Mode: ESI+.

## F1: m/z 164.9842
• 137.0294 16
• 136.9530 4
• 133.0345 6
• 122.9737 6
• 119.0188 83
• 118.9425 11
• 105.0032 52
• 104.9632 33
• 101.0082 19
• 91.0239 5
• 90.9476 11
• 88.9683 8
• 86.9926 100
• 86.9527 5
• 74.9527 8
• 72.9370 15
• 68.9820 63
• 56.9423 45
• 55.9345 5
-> Likely inorganic or metal-containing ion. (p = 0.80) The spectrum may be mixed. Elutes at 13.1 min. CE 60.

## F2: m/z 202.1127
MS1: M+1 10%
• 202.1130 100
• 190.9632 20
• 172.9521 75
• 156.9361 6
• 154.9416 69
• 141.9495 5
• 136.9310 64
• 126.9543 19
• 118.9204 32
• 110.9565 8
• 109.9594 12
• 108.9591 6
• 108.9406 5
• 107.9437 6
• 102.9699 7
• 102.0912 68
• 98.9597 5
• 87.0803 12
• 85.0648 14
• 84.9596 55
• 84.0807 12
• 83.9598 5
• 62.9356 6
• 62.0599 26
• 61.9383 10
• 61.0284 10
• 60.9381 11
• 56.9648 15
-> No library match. No confident formula. Elutes at 13.1 min. CE 60.

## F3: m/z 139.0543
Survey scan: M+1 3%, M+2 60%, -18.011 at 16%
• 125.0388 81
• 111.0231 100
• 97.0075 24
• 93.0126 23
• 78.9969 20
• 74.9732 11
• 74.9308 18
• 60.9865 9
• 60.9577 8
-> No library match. Tentative formulas, best first: C11H7+ 0.56. Mass differences fit C2H4 to 111.0231, C3H6 to 97.0075. Elutes at 13.2 min. CE 60.

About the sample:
Acquired on: Thermo Q Exactive Orbitrap
Sample: run type: standard; method: positive mode; material: cytokinins mix; chromatography: Reversed phase; ACQUITY UPLC BEH C18 (100 x 2.1mm,1.7um)
Dataset: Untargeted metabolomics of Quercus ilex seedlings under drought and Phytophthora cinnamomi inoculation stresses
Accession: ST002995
